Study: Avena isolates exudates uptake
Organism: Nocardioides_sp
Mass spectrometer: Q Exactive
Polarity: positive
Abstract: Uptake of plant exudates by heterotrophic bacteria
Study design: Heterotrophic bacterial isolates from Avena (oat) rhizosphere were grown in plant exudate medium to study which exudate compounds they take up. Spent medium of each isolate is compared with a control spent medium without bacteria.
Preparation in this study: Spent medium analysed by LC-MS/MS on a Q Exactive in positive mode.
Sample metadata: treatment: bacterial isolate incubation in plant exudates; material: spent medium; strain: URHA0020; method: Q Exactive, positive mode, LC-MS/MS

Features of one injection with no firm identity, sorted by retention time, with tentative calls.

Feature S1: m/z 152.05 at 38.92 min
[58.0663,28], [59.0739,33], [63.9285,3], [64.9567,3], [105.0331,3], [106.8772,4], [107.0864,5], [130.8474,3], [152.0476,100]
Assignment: By mass alone: 58.0663 C3H8N+.

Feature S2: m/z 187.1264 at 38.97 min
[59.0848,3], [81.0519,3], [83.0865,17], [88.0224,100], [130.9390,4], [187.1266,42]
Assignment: By mass alone: 83.0865 C6H11+.

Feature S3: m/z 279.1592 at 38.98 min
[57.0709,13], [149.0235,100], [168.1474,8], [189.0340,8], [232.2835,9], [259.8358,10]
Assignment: By mass alone: 57.0709 C4H9+.

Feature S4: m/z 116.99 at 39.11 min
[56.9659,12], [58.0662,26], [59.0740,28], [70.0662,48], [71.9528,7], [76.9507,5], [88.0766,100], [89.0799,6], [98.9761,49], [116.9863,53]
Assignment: Not annotated.

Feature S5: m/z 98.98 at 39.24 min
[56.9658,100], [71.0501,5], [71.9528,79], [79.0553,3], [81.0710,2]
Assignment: Reads as inorganic or metal-containing ion.

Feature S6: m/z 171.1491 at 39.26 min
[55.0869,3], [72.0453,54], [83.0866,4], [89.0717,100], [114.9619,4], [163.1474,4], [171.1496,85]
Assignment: By mass alone: 89.0717 C3H9N2O+, 72.0453 C3H6NO+.

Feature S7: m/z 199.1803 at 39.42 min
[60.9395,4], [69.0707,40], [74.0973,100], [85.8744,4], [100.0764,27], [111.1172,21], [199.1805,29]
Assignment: By mass alone: 111.1172 C8H15+, 100.0764 C5H10NO+, 74.0973 C4H12N+, 69.0707 C5H9+.

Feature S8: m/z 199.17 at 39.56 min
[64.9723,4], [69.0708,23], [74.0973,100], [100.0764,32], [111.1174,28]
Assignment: By mass alone: 111.1174 C8H15+, 69.0708 C5H9+.

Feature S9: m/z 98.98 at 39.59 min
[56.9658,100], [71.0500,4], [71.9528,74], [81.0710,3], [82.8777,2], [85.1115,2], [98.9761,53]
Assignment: Reads as inorganic or metal-containing ion.

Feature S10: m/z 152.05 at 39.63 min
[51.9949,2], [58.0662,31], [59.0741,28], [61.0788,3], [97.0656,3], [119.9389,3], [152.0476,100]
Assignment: By mass alone: 58.0662 C3H8N+.

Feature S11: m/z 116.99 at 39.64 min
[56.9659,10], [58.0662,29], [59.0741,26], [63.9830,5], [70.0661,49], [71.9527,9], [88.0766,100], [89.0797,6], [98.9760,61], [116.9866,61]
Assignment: Unassigned.

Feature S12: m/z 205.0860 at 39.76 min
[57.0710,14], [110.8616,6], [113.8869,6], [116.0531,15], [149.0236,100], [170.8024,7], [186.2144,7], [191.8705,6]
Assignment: By mass alone: 57.0710 C4H9+.

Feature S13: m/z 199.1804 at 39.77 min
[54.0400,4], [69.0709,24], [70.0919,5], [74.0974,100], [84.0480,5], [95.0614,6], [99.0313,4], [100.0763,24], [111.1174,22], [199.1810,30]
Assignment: By mass alone: 111.1174 C8H15+, 100.0763 C5H10NO+, 74.0974 C4H12N+, 69.0709 C5H9+.

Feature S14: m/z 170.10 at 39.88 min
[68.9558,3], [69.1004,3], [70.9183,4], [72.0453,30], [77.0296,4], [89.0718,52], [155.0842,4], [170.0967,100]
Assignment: Unassigned.

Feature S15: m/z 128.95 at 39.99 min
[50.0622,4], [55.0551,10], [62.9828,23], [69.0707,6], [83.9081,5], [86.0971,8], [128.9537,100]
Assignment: Not annotated.

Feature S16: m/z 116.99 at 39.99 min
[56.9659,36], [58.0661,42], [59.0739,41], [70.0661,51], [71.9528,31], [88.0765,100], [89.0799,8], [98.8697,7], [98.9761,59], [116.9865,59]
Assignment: Not annotated.

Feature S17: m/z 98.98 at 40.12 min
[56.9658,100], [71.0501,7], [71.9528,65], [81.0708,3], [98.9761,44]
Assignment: Reads as inorganic or metal-containing ion.

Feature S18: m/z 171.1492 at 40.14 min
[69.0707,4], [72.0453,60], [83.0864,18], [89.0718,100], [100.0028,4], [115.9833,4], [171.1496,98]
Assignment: By mass alone: 89.0718 C3H9N2O+, 83.0864 C6H11+, 72.0453 C3H6NO+.

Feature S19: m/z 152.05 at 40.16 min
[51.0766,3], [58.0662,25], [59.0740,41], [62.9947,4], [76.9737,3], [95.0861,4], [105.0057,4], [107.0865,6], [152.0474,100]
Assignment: By mass alone: 58.0662 C3H8N+.

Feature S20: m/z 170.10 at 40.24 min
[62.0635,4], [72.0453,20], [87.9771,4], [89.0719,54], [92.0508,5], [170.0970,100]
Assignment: No annotation.

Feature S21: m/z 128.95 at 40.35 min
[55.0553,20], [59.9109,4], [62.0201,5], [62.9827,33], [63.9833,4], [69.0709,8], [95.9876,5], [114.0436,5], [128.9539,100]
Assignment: No annotation.

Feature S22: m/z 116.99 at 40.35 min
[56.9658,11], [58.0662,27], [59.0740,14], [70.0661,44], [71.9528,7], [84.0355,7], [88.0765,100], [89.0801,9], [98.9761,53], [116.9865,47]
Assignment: No confident match or formula.

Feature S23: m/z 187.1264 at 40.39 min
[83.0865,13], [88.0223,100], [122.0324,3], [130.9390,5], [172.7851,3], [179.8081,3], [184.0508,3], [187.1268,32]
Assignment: By mass alone: 83.0865 C6H11+.

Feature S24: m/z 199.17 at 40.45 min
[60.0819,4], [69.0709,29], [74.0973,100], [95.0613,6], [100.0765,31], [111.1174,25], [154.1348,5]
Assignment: By mass alone: 111.1174 C8H15+, 69.0709 C5H9+.

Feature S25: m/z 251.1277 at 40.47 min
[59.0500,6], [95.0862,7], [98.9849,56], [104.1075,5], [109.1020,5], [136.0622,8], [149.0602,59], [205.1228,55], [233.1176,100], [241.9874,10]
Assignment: By mass alone: 109.1020 C8H13+, 104.1075 C5H14NO+, 95.0862 C7H11+, 59.0500 C3H7O+.

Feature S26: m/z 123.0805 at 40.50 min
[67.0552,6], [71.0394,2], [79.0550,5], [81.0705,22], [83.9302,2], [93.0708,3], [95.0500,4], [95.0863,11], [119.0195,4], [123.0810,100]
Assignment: By mass alone: 95.0863 C7H11+, 95.0500 C6H7O+, 93.0708 C7H9+, 81.0705 C6H9+, 79.0550 C6H7+, 67.0552 C5H7+.

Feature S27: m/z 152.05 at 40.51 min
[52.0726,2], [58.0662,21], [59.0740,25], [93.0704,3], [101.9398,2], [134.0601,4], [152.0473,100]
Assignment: By mass alone: 58.0662 C3H8N+.

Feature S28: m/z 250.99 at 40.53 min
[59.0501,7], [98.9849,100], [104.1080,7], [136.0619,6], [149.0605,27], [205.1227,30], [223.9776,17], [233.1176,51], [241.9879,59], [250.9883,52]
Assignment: Reads as inorganic or metal-containing ion. This scan alone may not settle the call.

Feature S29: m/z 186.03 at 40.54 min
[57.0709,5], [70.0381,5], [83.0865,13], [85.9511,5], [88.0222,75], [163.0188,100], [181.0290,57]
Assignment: Not annotated.

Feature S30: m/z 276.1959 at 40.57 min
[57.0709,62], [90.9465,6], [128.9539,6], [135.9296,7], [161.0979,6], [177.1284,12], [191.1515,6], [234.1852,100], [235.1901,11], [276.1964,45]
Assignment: By mass alone: 57.0709 C4H9+.
